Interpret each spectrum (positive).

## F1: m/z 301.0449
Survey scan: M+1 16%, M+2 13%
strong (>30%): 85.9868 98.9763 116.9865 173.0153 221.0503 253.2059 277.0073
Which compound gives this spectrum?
Likely calcium adduct ion: CaC7H17O10+. A better scan would help confirm this. Retention time: 4.8 min.

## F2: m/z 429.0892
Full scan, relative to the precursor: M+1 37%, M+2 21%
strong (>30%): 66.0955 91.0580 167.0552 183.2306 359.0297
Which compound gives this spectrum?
Likely siloxane background ion. A better scan would help confirm this. Retention time: 4.9 min.

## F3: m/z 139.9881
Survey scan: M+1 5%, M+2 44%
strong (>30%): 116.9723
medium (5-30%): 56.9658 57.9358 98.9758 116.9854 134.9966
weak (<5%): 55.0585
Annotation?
Likely inorganic or metal-containing ion. Retention time: 4.8 min.

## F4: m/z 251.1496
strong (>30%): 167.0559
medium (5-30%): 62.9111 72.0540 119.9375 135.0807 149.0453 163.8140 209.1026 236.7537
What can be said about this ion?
Likely siloxane background ion. A better scan would help confirm this. The spectrum may be mixed. Retention time: 4.8 min.

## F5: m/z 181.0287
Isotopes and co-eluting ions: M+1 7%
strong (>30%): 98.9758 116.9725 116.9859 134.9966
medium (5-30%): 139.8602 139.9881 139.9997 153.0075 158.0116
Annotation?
Likely inorganic or metal-containing ion. Retention time: 4.8 min.

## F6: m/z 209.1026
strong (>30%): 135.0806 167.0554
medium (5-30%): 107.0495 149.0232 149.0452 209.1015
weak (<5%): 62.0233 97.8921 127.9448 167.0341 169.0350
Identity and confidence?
Mass differences fit C3H6 to 167.0554. The spectrum may be mixed. Retention time: 4.9 min.

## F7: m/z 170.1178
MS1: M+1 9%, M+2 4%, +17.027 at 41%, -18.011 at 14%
strong (>30%): 126.0916 [C7H12NO+ loss of C2H4O] 170.1173 [precursor]
medium (5-30%): 69.0706 [C5H9+] 95.0496 [C6H7O+ loss of C3H9NO] 100.1123 [C6H14N+ loss of C3H2O2] 114.0911 [C6H12NO+ loss of C3H4O] 123.9967 126.1286 [C8H16N+ loss of CO2]
What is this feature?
Composition C9H16NO2+; not identified further. A better scan would help confirm this. Retention time: 4.8 min.

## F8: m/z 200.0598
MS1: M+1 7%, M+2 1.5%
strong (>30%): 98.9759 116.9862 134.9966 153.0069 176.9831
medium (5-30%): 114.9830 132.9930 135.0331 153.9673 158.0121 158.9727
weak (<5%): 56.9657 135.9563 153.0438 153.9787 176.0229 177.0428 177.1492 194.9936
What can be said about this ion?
Likely calcium adduct ion: CaC8H13N2Na+. Retention time: 4.8 min.

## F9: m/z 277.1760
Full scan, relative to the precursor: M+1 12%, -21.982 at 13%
strong (>30%): 56.9423 130.0863 [C6H12NO2+] 174.1126 [C8H16NO3+] 277.1757 [precursor]
Annotation?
Best ion formula, uncertain: C12H25N2O5+. Retention time: 4.9 min.
Chance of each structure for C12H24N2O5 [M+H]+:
  CC(C)NC(=O)OCCOCCOC(=O)NC(C)C 10%
  other 90%

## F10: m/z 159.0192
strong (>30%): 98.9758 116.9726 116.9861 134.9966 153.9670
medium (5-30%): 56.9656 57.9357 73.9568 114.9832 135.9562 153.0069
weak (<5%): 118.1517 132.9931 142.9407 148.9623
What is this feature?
Likely inorganic or metal-containing ion. The spectrum may be mixed. Retention time: 4.8 min.

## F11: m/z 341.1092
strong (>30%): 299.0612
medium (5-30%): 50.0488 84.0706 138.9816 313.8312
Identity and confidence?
Likely siloxane background ion. A better scan would help confirm this. Retention time: 4.8 min.

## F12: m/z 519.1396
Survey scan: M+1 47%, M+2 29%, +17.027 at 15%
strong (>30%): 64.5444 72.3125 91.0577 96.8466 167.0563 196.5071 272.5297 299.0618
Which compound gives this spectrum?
Likely siloxane background ion. Retention time: 4.8 min.

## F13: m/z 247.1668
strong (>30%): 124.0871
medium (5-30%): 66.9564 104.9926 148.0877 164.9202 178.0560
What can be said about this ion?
The ion at 124.0871 would be the monomer if this is a proton-bound dimer. The spectrum may be mixed. Retention time: 4.8 min.

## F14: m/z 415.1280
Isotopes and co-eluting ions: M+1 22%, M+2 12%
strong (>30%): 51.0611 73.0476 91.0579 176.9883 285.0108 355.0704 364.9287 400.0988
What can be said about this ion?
Likely siloxane background ion. Retention time: 4.8 min.

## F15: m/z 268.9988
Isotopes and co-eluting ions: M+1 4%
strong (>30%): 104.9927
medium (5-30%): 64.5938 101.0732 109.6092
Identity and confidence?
Likely salt cluster ion: C6H9O6Na4+. A better scan would help confirm this. Retention time: 4.8 min.

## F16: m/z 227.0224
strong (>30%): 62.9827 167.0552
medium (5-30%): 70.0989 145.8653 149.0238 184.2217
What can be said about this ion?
Likely siloxane background ion. The spectrum may be mixed. Retention time: 4.8 min.

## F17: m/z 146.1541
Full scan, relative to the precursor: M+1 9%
strong (>30%): 72.0815 [C4H10N+ loss of C4H10O] 86.0971 [C5H12N+ loss of C3H8O] 104.1075 [C5H14NO+ loss of C3H6] 128.1076 146.1540 [precursor]
medium (5-30%): 52.0038 58.0661 [C3H8N+ loss of C5H12O] 60.8954 100.1126 [C6H14N+ loss of C2H6O] 110.0968 112.1124 [C7H14N+ loss of CH6O] 116.1072 [C6H14NO+ loss of C2H6] 129.1386
What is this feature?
C8H20NO+; most likely C8H19NO as [M+H]+. No structure assigned. Class: Organonitrogen compounds. Retention time: 4.8 min.

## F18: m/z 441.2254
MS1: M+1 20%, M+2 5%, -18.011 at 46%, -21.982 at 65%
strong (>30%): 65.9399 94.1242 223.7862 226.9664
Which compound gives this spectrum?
Best ion formula, uncertain: C24H34NaO6+. Another ion of the same compound would help confirm this. Much of the strong signal is not assigned to this ion. Retention time: 4.8 min.

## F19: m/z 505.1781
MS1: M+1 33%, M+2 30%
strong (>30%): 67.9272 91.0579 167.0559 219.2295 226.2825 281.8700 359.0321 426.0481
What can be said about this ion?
Likely siloxane background ion. A better scan would help confirm this. Retention time: 4.8 min.

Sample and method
Organism: Homo sapiens
Acquired on: Thermo Scientific Q Exactive Orbitrap
Study design: Phase I dose-escalation trial of intracerebroventricular transplantation of allogeneic neural stem cells in patients with secondary progressive multiple sclerosis. CSF was profiled by metabolomics and lipidomics at run-in and at follow-up times after transplantation to see time and dose responses.
Time: run-in start (before transplantation)
Treatment: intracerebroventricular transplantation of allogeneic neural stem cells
Material: cerebrospinal fluid
Clinical group: secondary progressive multiple sclerosis
Method: lipidomics positive mode
Dataset: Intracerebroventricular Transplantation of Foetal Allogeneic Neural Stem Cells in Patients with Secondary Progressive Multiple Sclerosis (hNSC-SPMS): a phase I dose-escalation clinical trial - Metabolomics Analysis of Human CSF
